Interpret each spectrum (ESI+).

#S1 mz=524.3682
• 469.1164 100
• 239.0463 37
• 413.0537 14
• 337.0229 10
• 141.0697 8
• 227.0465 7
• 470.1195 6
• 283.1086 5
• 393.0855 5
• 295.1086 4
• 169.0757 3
Composition C26H55NO7P+; not identified further. Much of the strong signal is not assigned to this ion. Observed at 21.0 min.

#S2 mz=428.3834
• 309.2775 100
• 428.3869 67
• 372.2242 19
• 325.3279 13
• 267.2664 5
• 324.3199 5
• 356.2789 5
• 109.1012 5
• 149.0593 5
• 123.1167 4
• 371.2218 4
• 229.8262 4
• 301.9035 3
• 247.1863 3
Candidate ion formulas, none certain: C24H50N3O3+, score 0.11. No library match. Observed at 21.1 min.

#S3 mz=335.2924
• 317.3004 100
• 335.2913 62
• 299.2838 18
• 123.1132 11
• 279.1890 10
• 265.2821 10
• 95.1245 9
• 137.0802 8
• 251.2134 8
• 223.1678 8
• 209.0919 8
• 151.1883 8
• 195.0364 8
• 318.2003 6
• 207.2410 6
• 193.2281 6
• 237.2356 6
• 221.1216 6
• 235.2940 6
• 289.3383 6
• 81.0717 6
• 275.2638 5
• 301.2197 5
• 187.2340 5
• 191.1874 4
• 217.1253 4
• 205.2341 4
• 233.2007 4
Composition C22H39O2+; not identified further. A better scan would help confirm this. Much of the strong signal is not assigned to this ion. Observed at 21.3 min.

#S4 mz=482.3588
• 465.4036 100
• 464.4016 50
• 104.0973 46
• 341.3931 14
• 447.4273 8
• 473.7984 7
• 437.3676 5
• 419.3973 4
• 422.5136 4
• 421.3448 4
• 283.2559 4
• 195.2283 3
Composition C24H53NO6P+; not identified further. A better scan would help confirm this. Much of the strong signal is not assigned to this ion. Observed at 21.4 min.

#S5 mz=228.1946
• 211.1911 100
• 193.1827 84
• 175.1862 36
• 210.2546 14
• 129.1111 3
Likely formula C13H25NO2 ([M+H]+, ion C13H26NO2+). Likely class: Fatty Acyls. A better scan would help confirm this. (p = 0.90). Observed at 21.4 min.
Ranked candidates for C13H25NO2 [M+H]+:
  13-aminotridec-8-enoic acid, NCCCCC=CCCCCCCC(=O)O: 0.46
  not listed: 0.54

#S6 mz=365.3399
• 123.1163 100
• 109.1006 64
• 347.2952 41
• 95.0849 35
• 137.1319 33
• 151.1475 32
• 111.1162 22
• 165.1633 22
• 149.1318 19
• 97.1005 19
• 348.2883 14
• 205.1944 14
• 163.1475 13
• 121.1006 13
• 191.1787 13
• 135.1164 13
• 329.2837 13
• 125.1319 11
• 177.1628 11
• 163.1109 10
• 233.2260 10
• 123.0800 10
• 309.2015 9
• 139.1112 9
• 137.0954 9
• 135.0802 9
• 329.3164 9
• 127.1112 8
Fragments with one fitting formula: 165.1633 C12H21+, 163.1475 C12H19+, 151.1475 C11H19+, 149.1318 C11H17+, 139.1112 C9H15O+, 137.1319 C10H17+, 135.1164 C10H15+, 135.0802 C9H11O+, 125.1319 C9H17+, 123.1163 C9H15+, 123.0800 C8H11O+, 121.1006 C9H13+, 111.1162 C8H15+, 109.1006 C8H13+, 97.1005 C7H13+, 95.0849 C7H11+. No confident formula. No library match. Observed at 21.4 min.

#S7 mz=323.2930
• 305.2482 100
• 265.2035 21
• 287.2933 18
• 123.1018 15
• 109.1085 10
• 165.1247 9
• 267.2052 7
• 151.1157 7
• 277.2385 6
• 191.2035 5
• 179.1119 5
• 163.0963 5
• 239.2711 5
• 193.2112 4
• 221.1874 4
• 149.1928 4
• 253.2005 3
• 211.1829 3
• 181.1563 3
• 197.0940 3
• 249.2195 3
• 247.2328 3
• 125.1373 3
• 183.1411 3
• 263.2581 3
Composition C21H39O2+; not identified further. A better scan would help confirm this. Much of the strong signal is not assigned to this ion. Observed at 21.7 min.

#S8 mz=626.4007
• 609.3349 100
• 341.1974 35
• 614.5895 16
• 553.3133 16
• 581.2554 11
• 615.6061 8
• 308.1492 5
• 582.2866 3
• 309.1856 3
Composition C37H56NO7+; not identified further. A better scan would help confirm this. Much of the strong signal is not assigned to this ion. Observed at 21.7 min.

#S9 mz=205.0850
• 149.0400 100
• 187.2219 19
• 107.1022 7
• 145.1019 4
Best ion formula, uncertain: C12H13O3+. A better scan would help confirm this. Observed at 21.9 min.

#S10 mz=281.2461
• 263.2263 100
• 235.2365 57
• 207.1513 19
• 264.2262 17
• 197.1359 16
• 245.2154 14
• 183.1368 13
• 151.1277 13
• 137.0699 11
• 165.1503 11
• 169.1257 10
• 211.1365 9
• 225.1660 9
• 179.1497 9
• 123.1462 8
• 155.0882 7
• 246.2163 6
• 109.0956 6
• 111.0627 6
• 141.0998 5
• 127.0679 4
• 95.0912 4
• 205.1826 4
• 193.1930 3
Composition C18H33O2+; not identified further. A better scan would help confirm this. Much of the strong signal is not assigned to this ion. Observed at 22.1 min.

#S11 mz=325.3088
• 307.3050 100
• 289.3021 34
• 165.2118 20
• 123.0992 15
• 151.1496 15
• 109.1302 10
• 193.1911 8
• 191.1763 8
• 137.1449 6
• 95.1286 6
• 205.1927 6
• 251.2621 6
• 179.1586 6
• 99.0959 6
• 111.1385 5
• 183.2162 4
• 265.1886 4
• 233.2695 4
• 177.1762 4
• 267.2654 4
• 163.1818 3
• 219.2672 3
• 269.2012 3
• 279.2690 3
Composition C21H41O2+; not identified further. A better scan would help confirm this. Much of the strong signal is not assigned to this ion. Observed at 22.1 min.

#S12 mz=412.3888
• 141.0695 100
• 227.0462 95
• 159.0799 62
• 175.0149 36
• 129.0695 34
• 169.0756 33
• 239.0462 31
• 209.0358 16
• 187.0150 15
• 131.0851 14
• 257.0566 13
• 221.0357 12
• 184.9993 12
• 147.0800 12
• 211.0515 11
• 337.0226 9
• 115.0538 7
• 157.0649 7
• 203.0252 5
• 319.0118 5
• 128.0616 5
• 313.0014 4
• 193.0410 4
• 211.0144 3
Fragments with one fitting formula: 141.0695 C11H9+, 131.0851 C10H11+, 129.0695 C10H9+, 115.0538 C9H7+. No confident formula. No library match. Observed at 22.2 min.

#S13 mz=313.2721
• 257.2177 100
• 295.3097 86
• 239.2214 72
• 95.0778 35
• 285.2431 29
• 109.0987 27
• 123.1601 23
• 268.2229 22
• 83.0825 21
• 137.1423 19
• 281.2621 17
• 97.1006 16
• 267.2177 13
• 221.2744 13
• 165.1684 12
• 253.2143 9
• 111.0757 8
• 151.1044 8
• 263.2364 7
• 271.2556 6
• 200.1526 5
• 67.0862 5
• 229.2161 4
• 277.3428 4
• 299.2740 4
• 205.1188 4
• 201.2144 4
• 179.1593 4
Best ion formula, uncertain: C19H37O3+. Much of the strong signal is not assigned to this ion. Observed at 22.7 min.

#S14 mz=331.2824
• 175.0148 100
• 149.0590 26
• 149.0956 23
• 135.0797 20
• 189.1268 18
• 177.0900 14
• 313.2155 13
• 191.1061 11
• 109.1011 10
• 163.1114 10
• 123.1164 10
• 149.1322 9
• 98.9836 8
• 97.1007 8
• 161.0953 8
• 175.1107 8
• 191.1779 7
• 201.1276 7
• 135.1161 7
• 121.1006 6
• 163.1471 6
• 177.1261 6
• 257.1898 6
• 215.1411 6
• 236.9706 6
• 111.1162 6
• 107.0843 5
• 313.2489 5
Best ion formula, uncertain: C19H39O4+. Observed at 22.7 min.

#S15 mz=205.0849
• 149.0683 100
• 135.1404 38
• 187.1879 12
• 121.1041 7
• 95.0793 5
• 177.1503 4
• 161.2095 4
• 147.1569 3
Best ion formula, uncertain: C12H13O3+. A better scan would help confirm this. Much of the strong signal is not assigned to this ion. Observed at 22.9 min.

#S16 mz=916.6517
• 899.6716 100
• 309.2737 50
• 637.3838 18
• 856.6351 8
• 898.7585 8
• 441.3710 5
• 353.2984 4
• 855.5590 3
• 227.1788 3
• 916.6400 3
Best ion formula, uncertain: C46H94NO16+. A better scan would help confirm this. Much of the strong signal is not assigned to this ion. Observed at 23.0 min.

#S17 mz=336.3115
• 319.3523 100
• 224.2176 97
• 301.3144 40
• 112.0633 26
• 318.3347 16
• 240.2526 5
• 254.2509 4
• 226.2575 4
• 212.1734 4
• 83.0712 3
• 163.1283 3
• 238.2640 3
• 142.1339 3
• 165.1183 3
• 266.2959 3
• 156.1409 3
Composition C19H38N5+; not identified further. A better scan would help confirm this. Much of the strong signal is not assigned to this ion. Observed at 23.0 min.

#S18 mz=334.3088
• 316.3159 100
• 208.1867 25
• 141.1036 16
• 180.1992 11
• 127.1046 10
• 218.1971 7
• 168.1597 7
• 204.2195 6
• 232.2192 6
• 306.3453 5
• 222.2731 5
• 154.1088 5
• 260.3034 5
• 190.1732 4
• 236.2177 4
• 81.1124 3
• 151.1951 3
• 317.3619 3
Composition C22H40NO+; not identified further. A better scan would help confirm this. Much of the strong signal is not assigned to this ion. Observed at 23.1 min.

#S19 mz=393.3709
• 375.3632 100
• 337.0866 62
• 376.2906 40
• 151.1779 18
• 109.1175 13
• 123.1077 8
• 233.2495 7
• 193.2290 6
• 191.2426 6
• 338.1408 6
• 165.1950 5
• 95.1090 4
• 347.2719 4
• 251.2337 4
Best ion formula, uncertain: C26H49O2+. A better scan would help confirm this. Much of the strong signal is not assigned to this ion. Observed at 23.2 min.

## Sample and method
Organism: Homo sapiens
MS platform: LTQ Orbitrap Velos
Preparation in this study: MPLEx chloroform/methanol extraction, lipid (organic) phase analysed by LC-MS/MS on LTQ Orbitrap Velos, HSS T3 column, positive mode.
Study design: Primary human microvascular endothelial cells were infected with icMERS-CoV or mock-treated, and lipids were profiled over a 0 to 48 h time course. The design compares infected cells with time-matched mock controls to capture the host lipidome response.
Sample: extract: MPLEx chloroform phase (lipids); material: primary human microvascular endothelial cells; time: 36 h; method: lipidomics, positive mode, HSS T3 column, LTQ Orbitrap Velos; treatment: icMERS-CoV infection
Data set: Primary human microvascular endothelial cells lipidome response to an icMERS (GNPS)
Keywords: omics, lipidomics, MERS-CoV
